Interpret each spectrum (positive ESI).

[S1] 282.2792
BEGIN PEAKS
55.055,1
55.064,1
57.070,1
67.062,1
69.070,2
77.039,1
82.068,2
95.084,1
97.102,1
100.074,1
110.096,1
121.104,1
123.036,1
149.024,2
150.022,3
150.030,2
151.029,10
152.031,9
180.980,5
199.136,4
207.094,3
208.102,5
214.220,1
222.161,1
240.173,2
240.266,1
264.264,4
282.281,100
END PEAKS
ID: By mass alone: 97.102 C7H13+, 77.039 C6H5+, 69.070 C5H9+, 57.070 C4H9+, 55.055 C4H7+. No formula scored well. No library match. Eluted at 4.0 min.

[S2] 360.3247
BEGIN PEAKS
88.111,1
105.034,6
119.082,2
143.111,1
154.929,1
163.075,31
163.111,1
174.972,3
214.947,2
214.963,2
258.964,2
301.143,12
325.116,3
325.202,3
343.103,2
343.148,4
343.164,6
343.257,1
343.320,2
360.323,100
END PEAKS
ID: Ion formula C22H43NNaO+; adduct and structure open. This ion alone may not settle the call. Eluted at 4.4 min.

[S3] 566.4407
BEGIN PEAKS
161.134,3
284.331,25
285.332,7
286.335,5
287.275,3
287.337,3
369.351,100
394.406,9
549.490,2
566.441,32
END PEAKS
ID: Ion formula probably C33H60NO6+. (p = 0.58). Eluted at 4.0 min.
Fragment ions: m/z 566.441 C33H60NO6+ precursor; m/z 394.406 C26H52NO+; m/z 369.351 C27H45+; m/z 284.331 C19H42N+

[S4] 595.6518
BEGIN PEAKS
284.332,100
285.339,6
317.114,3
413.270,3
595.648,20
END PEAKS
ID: Candidate ion formulas, none certain: C39H83N2O+, score 0.14. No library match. Eluted at 4.3 min.

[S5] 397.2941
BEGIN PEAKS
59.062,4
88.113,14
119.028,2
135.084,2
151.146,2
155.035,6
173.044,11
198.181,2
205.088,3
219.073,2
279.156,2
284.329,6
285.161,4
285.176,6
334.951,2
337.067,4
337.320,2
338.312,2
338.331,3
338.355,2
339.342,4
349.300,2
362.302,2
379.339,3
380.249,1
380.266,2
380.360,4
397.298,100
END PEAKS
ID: Neutral losses: NH3 to 380.266. By mass alone: 88.113 C5H14N+. No formula scored well. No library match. Eluted at 3.9 min.

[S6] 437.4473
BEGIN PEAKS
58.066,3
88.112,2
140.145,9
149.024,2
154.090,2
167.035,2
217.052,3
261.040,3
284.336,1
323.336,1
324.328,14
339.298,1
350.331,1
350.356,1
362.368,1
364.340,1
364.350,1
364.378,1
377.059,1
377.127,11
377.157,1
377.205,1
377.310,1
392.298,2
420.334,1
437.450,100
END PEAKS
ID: By mass alone: 88.112 C5H14N+, 58.066 C3H8N+. No formula scored well. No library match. Eluted at 4.1 min.

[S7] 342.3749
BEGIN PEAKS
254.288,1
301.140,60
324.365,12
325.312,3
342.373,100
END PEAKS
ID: Ion formula probably C22H48NO+. Eluted at 4.2 min.

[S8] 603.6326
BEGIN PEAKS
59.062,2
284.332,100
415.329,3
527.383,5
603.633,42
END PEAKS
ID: Candidate ion formulas, none certain: C39H79N4+, score 0.10. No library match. Eluted at 4.1 min.

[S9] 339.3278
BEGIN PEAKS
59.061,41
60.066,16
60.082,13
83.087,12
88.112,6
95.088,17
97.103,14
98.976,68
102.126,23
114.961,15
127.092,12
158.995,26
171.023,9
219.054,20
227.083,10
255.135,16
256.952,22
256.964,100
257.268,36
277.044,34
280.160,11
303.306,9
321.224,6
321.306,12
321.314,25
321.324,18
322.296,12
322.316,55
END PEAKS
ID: By mass alone: 88.112 C5H14N+, 83.087 C6H11+, 60.082 C3H10N+, 59.061 C2H7N2+. No formula scored well. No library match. Eluted at 3.9 min.

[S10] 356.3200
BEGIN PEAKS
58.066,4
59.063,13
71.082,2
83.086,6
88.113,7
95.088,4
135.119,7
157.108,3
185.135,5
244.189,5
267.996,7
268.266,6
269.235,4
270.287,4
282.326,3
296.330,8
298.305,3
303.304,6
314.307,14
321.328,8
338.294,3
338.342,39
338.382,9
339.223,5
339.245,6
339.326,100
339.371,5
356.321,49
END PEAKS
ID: Neutral losses: C2H2O to 314.307. By mass alone: 88.113 C5H14N+, 83.086 C6H11+. No formula scored well. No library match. Eluted at 3.9 min.

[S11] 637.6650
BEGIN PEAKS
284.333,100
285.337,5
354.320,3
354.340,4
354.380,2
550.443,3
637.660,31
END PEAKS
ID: Candidate ion formulas, none certain: C41H85N2O2+, score 0.26. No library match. Eluted at 4.2 min.

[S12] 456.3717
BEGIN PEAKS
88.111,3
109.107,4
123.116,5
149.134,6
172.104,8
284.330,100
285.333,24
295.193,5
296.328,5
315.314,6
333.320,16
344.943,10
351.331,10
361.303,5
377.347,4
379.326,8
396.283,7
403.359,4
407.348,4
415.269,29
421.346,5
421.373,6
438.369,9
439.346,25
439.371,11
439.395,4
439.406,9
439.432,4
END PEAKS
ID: Ion formula C26H50NO5+; adduct and structure open. This scan alone may not settle the call. Eluted at 4.0 min.

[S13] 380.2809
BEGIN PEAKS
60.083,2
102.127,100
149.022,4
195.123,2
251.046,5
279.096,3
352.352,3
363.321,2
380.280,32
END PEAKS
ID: By mass alone: 102.127 C6H16N+. Candidate ion formulas, none certain: C22H38NO4+, score 0.55. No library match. Eluted at 4.3 min.

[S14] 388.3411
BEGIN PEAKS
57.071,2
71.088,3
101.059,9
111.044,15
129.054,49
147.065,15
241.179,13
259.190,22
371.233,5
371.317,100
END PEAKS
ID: Likely Di(2-ethylhexyl) adipate, CCCCC(CC)COC(=O)CCCCC(=O)OCC(CC)CCCC (C22H42O4, [M+NH4]+). (p = 0.85). Eluted at 3.9 min.
Fragment ions: m/z 371.317 C22H43O4+ (loss of NH3); m/z 259.190 C14H27O4+; m/z 147.065 C6H11O4+; m/z 129.054 C6H9O3+; m/z 111.044 C6H7O2+; m/z 101.059 C5H9O2+
Candidates for C22H42O4 [M+NH4]+, with the chance of each: Di(2-ethylhexyl) adipate, CCCCC(CC)COC(=O)CCCCC(=O)OCC(CC)CCCC, p=0.85; Dioctyl adipate, CCCCCCCCOC(=O)CCCCC(=O)OCCCCCCCC, p=0.07; something else, p=0.08

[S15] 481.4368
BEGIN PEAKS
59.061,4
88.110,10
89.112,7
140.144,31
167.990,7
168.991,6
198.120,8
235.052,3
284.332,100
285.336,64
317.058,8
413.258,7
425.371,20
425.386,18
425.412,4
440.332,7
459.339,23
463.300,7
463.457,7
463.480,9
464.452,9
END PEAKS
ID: Neutral losses: C4H8 to 425.371. By mass alone: 140.144 C9H18N+. No formula scored well. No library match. Eluted at 4.0 min.

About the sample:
Organism: Mus musculus
Sample metadata: treatment: high-fat diet plus streptozotocin; time: 24 weeks of age; material: dorsal root ganglia; strain: C57BL/6
Title: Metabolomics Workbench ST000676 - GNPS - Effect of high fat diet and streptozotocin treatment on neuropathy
